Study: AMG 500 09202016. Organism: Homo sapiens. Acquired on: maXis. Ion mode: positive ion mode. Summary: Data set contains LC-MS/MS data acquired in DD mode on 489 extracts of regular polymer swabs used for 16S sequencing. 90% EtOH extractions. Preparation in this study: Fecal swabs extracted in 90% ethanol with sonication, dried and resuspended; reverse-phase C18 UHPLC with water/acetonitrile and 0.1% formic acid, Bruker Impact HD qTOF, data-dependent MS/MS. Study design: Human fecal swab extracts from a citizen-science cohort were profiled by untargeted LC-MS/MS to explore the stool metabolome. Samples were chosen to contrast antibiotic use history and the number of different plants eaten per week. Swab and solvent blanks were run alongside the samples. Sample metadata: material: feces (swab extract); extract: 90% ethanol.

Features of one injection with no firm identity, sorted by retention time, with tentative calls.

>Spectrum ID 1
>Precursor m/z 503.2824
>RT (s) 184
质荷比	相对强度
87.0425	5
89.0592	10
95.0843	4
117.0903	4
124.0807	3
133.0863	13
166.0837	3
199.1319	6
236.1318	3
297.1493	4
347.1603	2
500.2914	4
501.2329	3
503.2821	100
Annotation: Fragments with one fitting formula: 95.0843 C7H11+, 89.0592 C4H9O2+, 87.0425 C4H7O2+. Commonly read as 89.0592 (polyethylene glycol unit), though other structures fit. No formula scored well. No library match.

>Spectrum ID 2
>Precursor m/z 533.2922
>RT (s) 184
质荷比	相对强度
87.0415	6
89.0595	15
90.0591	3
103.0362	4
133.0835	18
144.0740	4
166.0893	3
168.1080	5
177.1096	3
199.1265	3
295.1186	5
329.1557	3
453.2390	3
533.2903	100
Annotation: Best ion formula, uncertain: C26H45O11+. A better scan would help confirm this.

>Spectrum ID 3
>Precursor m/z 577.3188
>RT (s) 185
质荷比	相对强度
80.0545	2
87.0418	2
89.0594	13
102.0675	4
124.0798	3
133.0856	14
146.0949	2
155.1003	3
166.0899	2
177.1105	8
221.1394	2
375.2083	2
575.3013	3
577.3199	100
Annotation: Best ion formula, uncertain: C26H50NaO12+. This spectrum alone may not be enough to confirm it.
Annotated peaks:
  89.0594 = C4H9O2+
  133.0856 = C6H13O3+
  177.1105 = C8H17O4+
  577.3199 = C26H50NaO12+ (precursor)

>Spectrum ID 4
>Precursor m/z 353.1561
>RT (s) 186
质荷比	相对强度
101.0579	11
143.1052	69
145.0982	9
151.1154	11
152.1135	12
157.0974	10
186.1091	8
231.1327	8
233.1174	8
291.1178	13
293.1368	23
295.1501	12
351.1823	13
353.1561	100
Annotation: Best ion formula, uncertain: C16H26NaO7+. A better scan would help confirm this.
Annotated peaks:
  101.0579 = C5H9O2+
  143.1052 = C8H15O2+
  231.1327 = C13H20NaO2+
  291.1178 = C14H20NaO5+
  293.1368 = C16H21O5+
  353.1561 = C16H26NaO7+ (precursor)

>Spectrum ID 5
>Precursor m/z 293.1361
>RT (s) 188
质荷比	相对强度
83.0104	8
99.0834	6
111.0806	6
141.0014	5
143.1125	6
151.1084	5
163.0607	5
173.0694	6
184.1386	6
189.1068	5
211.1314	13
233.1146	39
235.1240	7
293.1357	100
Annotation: Ion C14H22NaO5+, likely [M+Na]+ of C14H22O5; structure open.

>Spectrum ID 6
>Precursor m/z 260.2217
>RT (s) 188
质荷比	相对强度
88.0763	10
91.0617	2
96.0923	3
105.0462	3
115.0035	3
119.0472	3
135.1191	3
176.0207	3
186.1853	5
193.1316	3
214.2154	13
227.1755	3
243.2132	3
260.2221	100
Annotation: Ion C14H30NO3+, likely [M+H]+ of C14H29NO3; structure open.

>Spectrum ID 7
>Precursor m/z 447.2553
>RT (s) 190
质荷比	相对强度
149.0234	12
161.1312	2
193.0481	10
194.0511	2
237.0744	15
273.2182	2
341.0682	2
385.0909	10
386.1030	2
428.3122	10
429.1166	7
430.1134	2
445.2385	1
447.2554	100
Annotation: Best ion formula, uncertain: C20H40NaO9+. Another ion of the same compound would help confirm this.

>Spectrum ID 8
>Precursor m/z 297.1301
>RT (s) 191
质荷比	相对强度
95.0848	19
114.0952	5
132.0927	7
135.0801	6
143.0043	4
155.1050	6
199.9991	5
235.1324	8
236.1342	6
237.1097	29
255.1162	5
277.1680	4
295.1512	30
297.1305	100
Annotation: Ion formula C13H22NaO6+; adduct and structure open. A better scan would help confirm this.

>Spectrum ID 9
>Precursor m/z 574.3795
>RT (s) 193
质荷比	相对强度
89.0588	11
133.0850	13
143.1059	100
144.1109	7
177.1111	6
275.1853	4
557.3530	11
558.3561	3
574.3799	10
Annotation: Likely CCCCCC(=O)OCCOCCOCCOCCOCCOCCOCCOCCOCCOCCO (C26H52O12, [M+NH4]+). Class: Fatty Acyls.
Chance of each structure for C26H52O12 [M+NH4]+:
  CCCCCC(=O)OCCOCCOCCOCCOCCOCCOCCOCCOCCOCCO 72%
  something else 28%
Annotated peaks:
  89.0588 = C4H9O2+ (*CCOCCO)
  133.0850 = C6H13O3+ (*CCOCCOCCO)
  143.1059 = C8H15O2+ (*CCOC(=O)CCCCC)
  177.1111 = C8H17O4+ (*CCOCCOCCOCCO)
  557.3530 = C26H53O12+
  574.3799 = C26H56NO12+ (precursor)

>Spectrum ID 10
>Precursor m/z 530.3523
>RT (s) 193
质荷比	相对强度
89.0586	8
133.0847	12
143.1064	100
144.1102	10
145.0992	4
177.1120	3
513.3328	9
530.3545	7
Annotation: [M+NH4]+ of C24H48O11; best candidate, uncertain: CCCCCC(=O)OCCOCCOCCOCCOCCOCCOCCOCCOCCO.
Chance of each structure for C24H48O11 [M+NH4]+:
  CCCCCC(=O)OCCOCCOCCOCCOCCOCCOCCOCCOCCO 63%
  something else 37%
Annotated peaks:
  89.0586 = C4H9O2+
  133.0847 = C6H13O3+
  143.1064 = C8H15O2+
  530.3545 = C24H52NO11+ (precursor)

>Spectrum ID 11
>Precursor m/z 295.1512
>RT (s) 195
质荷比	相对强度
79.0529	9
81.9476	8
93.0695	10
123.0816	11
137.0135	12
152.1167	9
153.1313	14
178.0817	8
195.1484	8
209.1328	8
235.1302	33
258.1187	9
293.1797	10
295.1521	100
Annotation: Losses from the precursor: C2H4O2 to 235.1302. Fragments with one fitting formula: 152.1167 C8H14N3+, 93.0695 C7H9+. No formula scored well. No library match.

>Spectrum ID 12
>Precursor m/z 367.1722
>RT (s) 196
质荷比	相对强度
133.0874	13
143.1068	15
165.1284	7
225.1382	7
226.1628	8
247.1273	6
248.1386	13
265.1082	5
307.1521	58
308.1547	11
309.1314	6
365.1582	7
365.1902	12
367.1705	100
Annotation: Best ion formula, uncertain: C17H28NaO7+.
Annotated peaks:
  143.1068 = C8H15O2+
  247.1273 = C13H20NaO3+
  248.1386 = C15H20O3+•
  307.1521 = C17H23O5+
  367.1705 = C17H28NaO7+ (precursor)

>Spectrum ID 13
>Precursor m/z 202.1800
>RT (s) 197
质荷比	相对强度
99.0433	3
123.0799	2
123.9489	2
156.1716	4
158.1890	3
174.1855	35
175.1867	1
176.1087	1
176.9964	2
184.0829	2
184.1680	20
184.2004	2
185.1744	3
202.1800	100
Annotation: Ion formula C11H24NO2+; adduct and structure open. A better scan would help confirm this.

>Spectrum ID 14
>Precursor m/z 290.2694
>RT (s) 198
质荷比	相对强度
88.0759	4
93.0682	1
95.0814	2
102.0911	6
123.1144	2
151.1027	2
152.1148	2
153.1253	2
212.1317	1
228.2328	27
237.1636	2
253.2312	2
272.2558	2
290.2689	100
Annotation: Best ion formula, uncertain: C16H36NO3+. A better scan would help confirm this.

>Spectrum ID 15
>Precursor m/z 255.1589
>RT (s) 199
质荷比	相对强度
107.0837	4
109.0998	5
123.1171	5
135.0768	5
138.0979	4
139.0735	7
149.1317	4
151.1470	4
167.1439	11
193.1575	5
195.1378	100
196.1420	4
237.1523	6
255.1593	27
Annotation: Ion C14H23O4+, likely [M+H]+ of C14H22O4; structure open.
Annotated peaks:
  107.0837 = C8H11+
  109.0998 = C8H13+
  123.1171 = C9H15+
  139.0735 = C8H11O2+
  151.1470 = C11H19+
  193.1575 = C13H21O+
  195.1378 = C12H19O2+
  255.1593 = C14H23O4+ (precursor)

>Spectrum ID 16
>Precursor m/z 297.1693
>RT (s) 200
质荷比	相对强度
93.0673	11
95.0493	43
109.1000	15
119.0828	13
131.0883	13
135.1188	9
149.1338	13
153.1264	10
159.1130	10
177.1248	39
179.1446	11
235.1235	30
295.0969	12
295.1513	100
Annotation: Best ion formula, uncertain: C16H25O5+.

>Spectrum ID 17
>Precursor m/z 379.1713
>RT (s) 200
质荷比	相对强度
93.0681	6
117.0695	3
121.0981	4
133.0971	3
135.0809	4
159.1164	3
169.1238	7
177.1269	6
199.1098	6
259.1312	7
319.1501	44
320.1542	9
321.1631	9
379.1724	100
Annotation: Best ion formula, uncertain: C18H28NaO7+.
Annotated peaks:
  93.0681 = C7H9+
  117.0695 = C9H9+
  159.1164 = C12H15+
  177.1269 = C12H17O+
  199.1098 = C14H15O+
  259.1312 = C16H19O3+
  319.1501 = C16H24NaO5+
  321.1631 = C16H26NaO5+
  379.1724 = C18H28NaO7+ (precursor)

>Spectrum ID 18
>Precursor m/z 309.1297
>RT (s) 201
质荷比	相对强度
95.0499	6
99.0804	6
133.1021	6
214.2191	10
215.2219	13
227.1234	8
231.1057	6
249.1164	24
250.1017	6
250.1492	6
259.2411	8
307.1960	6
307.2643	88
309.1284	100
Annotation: Best ion formula, uncertain: C14H22NaO6+. A better scan would help confirm this.

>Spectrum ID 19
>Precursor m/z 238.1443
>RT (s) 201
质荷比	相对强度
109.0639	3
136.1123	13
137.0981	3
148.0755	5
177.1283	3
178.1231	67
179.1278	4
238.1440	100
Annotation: Ion formula C13H20NO3+; adduct and structure open. A better scan would help confirm this.

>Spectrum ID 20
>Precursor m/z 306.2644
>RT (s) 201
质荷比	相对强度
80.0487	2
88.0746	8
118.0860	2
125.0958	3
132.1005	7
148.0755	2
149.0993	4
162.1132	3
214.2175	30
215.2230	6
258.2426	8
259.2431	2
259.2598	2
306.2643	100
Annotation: Best ion formula, uncertain: C16H36NO4+. A better scan would help confirm this.

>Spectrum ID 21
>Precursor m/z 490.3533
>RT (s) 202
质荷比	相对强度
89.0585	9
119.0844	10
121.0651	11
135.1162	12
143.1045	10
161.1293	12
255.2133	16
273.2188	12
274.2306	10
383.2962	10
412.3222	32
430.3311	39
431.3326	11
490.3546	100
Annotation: Losses from the precursor: C2H4O2 to 430.3311. Fragments with one fitting formula: 135.1162 C10H15+, 121.0651 C8H9O+, 119.0844 C9H11+, 89.0585 C4H9O2+. Commonly read as 89.0585 (polyethylene glycol unit), though other structures fit. No formula scored well. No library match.

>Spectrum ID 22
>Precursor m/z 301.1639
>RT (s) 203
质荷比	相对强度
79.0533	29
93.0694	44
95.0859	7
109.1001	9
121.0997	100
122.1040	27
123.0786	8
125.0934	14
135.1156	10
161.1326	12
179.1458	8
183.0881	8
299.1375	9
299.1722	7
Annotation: Ion C15H25O6+, likely [M+H]+ of C15H24O6; structure open.
Annotated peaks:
  79.0533 = C6H7+
  93.0694 = C7H9+
  95.0859 = C7H11+
  109.1001 = C8H13+
  121.0997 = C9H13+
  123.0786 = C8H11O+
  135.1156 = C10H15+
  161.1326 = C12H17+

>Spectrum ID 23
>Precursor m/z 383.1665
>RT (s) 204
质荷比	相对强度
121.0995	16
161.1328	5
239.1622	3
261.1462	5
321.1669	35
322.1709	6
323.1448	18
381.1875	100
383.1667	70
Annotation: Ion C17H28NaO8+, likely [M+Na]+ of C17H28O8; structure open.

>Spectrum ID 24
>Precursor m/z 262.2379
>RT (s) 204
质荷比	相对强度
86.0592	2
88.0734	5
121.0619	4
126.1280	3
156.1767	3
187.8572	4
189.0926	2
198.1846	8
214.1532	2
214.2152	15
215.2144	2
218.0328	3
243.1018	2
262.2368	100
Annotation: Best ion formula, uncertain: C14H32NO3+.

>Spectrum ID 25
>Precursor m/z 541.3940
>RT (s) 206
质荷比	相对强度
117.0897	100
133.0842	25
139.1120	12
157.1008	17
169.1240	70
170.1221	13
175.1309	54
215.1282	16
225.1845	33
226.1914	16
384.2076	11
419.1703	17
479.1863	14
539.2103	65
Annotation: Likely PPG (9), CC(O)COC(C)COC(C)COC(C)COC(C)COC(C)COC(C)COC(C)COC(C)CO or a close isomer (C27H56O10, [M+H]+). Class: Organooxygen compounds.
Chance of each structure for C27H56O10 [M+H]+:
  PPG (9), CC(O)COC(C)COC(C)COC(C)COC(C)COC(C)COC(C)COC(C)COC(C)CO 43%
  CCCCCCCCCOCCOCCOCCOCCOCCOCCOCCOCCOCCO 4%
  CCCCCCCCCC(O)COCCOCCOCCOCCOCCOCCOCCOCCO 3%
  something else 50%
Annotated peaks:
  117.0897 = C6H13O2+
  133.0842 = C6H13O3+
  157.1008 = C12H13+
  175.1309 = C9H19O3+
  225.1845 = C14H25O2+

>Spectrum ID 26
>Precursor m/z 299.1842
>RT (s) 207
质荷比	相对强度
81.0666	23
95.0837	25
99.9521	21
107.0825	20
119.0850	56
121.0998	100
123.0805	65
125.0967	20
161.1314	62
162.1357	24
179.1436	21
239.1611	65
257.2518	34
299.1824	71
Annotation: Best ion formula, uncertain: C16H27O5+.

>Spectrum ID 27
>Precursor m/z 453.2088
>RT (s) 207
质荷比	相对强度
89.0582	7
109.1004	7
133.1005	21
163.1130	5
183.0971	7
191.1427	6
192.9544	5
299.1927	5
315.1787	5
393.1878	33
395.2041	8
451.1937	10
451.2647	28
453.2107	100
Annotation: Fragments with one fitting formula: 133.1005 C10H13+, 109.1004 C8H13+, 89.0582 C4H9O2+. Commonly read as 89.0582 (polyethylene glycol unit), though other structures fit. No formula scored well. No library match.

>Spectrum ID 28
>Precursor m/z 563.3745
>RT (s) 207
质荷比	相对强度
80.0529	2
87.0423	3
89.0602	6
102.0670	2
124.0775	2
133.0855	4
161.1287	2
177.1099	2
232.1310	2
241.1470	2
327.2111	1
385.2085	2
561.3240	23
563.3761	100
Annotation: Fragments with one fitting formula: 133.0855 C6H13O3+, 89.0602 C4H9O2+, 87.0423 C4H7O2+. Commonly read as 133.0855 (polyethylene glycol unit), 89.0602 (polyethylene glycol unit), though other structures fit. No formula scored well. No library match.

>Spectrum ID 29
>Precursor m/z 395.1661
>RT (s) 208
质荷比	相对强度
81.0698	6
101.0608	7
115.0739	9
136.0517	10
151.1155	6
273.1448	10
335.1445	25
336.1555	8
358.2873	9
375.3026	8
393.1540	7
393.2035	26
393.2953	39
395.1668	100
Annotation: Best ion formula, uncertain: C18H28NaO8+. A better scan would help confirm this.
